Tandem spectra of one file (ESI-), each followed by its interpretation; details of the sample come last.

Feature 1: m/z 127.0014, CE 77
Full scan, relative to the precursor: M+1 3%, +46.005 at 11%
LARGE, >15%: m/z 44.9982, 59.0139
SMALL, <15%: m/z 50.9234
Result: Probably not a sample metabolite as such: salt cluster ion, C3H4O4Na-. Estimated probability 0.97. It comes off at 709 s.

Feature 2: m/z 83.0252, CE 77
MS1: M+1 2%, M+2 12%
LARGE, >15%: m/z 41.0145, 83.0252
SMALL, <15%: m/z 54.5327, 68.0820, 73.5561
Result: Composition C3H3N2O-; not identified further. A better scan would help confirm this. Estimated probability 0.98. It comes off at 710 s.
Ranked candidates for C3H4N2O [M-H]-: 1,3-Dihydroimidazol-2-one, O=c1[nH]cc[nH]1: 26%; Cyanoacetamide, N#CCC(N)=O: 4%; 4H-1,3-oxazol-5-imine, N=C1CN=CO1: 4%; not listed: 66%

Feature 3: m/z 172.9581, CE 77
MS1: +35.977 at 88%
LARGE, >15%: m/z 76.9703 [CHO2S-], 154.9473 [C2H3O4S2-]
SMALL, <15%: m/z 70.0800, 122.5434, 135.6055, 168.7705
Result: Composition C2H5O5S2-; not identified further. A better scan would help confirm this. Estimated probability 0.93. It comes off at 710 s.

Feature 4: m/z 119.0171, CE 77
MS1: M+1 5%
LARGE, >15%: m/z 60.9753 [CHOS-], 76.9701 [CHO2S-], 119.0169 [precursor]
SMALL, <15%: m/z 59.9675, 81.0892, 101.0066 [C4H5OS-]
Result: Ion formula probably C4H7O2S-. Class: Sulfonyls. Estimated probability 0.51. It comes off at 710 s.

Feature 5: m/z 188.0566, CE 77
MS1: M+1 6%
LARGE, >15%: m/z 59.0140 [C2H3O2-], 75.1080, 102.0567 [C4H8NO2-], 141.1448
Result: Tentatively N-acetyl-dl-glutamic acid, CC(=O)NC(CCC(=O)O)C(=O)O or a related isomer (C7H11NO5, [M-H]-). Estimated probability 0.52. It comes off at 710 s.
Ranked candidates for C7H11NO5 [M-H]-: N-acetyl-dl-glutamic acid, CC(=O)NC(CCC(=O)O)C(=O)O: 41%; 3-(2-acetamidoethoxy)-3-oxopropanoic acid, CC(=O)NCCOC(=O)CC(=O)O: 3%; not listed: 56%

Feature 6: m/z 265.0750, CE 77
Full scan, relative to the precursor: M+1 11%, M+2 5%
LARGE, >15%: m/z 59.0140 [C2H3O2-], 82.0600, 91.5581
Result: Composition C10H17O6S-; not identified further. A better scan would help confirm this. Estimated probability 0.92. It comes off at 711 s.

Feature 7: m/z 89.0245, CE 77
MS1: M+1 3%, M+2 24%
LARGE, >15%: m/z 43.0190 [C2H3O-], 89.0246 [precursor]
SMALL, <15%: m/z 58.0927
Result: Composition C3H5O3-; not identified further. A better scan would help confirm this. Estimated probability 0.98. It comes off at 711 s.

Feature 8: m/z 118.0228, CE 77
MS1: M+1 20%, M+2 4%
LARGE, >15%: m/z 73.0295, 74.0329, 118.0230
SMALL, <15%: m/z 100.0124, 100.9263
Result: Composition C4H5O4-; not identified further. The selected precursor is its M+1 isotope peak. It comes off at 711 s.

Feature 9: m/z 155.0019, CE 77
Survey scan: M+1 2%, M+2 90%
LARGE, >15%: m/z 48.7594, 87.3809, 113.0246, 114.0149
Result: Ion formula probably C3H7O5S-. A better scan would help confirm this. Much of the strong signal is not assigned to this ion. It comes off at 712 s.

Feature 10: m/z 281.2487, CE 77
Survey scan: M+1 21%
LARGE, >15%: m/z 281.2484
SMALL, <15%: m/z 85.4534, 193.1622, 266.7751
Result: Composition C18H33O2-; not identified further. A better scan would help confirm this. It comes off at 712 s.

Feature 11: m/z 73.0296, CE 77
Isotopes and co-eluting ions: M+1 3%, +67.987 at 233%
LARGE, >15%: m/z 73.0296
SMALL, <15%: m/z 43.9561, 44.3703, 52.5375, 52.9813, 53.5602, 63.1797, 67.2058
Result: Ion formula probably C3H5O2-. A better scan would help confirm this. It comes off at 712 s.

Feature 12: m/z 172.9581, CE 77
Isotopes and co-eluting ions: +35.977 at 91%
LARGE, >15%: m/z 76.9705 [CHO2S-], 154.9477 [C2H3O4S2-]
SMALL, <15%: m/z 41.4652, 43.7824, 63.1792, 87.2269, 92.6428, 97.2032, 106.1455
Result: Composition C2H5O5S2-; not identified further. A better scan would help confirm this. Estimated probability 0.93. It comes off at 714 s.

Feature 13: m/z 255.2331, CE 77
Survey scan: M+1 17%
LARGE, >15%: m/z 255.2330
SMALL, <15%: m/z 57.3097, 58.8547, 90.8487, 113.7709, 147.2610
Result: Composition C16H31O2-; not identified further. A better scan would help confirm this. It comes off at 715 s.

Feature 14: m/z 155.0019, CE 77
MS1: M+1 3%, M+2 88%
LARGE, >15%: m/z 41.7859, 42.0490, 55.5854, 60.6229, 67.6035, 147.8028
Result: Ion formula probably C3H7O5S-. A better scan would help confirm this. Much of the strong signal is not assigned to this ion. It comes off at 715 s.

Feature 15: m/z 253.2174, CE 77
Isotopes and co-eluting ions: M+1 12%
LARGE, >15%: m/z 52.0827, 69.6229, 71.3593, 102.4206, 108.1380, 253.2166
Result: Composition C16H29O2-; not identified further. A better scan would help confirm this. It comes off at 715 s.

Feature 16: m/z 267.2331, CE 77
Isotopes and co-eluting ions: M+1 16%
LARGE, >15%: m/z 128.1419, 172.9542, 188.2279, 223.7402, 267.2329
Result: Ion formula probably C17H31O2-. It comes off at 716 s.

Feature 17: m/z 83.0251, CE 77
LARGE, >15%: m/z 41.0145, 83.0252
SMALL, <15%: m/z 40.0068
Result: Ion C3H3N2O-, likely [M-H]- of C3H4N2O; structure open. Estimated probability 0.98. It comes off at 717 s.
Ranked candidates for C3H4N2O [M-H]-: N-cyanoacetamide, CC(=O)NC#N: 45%; not listed: 55%

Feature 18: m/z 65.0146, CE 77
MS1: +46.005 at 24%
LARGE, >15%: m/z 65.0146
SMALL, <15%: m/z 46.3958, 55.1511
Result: Composition C3HN2-; not identified further. A better scan would help confirm this. It comes off at 717 s.

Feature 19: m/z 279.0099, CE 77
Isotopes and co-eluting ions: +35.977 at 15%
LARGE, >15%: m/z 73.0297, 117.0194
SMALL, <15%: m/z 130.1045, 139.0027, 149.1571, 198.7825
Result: No confident formula. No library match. It comes off at 717 s.

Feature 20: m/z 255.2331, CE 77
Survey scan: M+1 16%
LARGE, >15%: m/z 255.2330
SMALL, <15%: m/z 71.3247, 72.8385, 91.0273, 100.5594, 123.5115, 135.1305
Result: Composition C16H31O2-; not identified further. A better scan would help confirm this. It comes off at 718 s.

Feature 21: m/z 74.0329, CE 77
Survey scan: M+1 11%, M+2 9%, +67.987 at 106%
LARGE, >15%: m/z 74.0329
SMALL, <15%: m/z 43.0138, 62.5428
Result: Composition C3H5O2-; not identified further. The selected precursor is its M+1 isotope peak. It comes off at 718 s.

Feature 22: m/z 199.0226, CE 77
LARGE, >15%: m/z 51.0232 [C4H3-], 73.0296 [C3H5O2-], 84.9005, 96.0132, 105.1397, 117.0194 [C4H5O4-]
Result: Ion formula probably C6H8NaO6-. This ion alone may not settle the call. Estimated probability 0.69. It comes off at 718 s.

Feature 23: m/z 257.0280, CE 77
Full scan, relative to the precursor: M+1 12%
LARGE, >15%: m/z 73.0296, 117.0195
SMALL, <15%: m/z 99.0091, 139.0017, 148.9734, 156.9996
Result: No confident formula. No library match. It comes off at 718 s.

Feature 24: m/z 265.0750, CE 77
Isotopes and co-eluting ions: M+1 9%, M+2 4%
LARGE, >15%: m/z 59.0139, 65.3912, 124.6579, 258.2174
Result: Composition C10H17O6S-; not identified further. A better scan would help confirm this. Much of the strong signal is not assigned to this ion. It comes off at 718 s.

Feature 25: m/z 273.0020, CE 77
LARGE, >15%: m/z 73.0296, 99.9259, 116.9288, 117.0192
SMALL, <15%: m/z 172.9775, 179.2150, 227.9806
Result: No confident formula. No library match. The spectrum may be mixed. It comes off at 719 s.

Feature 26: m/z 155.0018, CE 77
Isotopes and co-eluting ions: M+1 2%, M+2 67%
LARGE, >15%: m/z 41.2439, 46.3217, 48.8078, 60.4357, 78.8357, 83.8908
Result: Ion formula probably C3H7O5S-. A better scan would help confirm this. Much of the strong signal is not assigned to this ion. It comes off at 719 s.

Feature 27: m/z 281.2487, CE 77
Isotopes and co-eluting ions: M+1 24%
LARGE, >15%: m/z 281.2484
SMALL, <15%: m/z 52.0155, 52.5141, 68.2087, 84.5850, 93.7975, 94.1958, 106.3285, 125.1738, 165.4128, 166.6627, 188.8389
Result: Ion formula probably C18H33O2-. A better scan would help confirm this. It comes off at 719 s.

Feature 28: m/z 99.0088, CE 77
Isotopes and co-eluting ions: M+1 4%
LARGE, >15%: m/z 55.0190 [C3H3O-], 99.0089 [precursor]
SMALL, <15%: m/z 41.7960, 48.2929, 55.7824, 80.6398, 87.5812
Result: Ion C4H3O3-, likely [M-H]- of C4H4O3; structure open. A better scan would help confirm this. Estimated probability 0.88. It comes off at 720 s.
Ranked candidates for C4H4O3 [M-H]-: Succinic anhydride, O=C1CCC(=O)O1: 31%; not listed: 69%

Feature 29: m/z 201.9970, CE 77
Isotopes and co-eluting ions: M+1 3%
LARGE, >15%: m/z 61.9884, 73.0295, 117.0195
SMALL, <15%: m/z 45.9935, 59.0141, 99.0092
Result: No confident formula. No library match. It comes off at 720 s.

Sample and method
Mass spectrometer: Thermo Orbitrap Exploris 240
Run type: pooled QC
Sample: material: Bacterial cells
Data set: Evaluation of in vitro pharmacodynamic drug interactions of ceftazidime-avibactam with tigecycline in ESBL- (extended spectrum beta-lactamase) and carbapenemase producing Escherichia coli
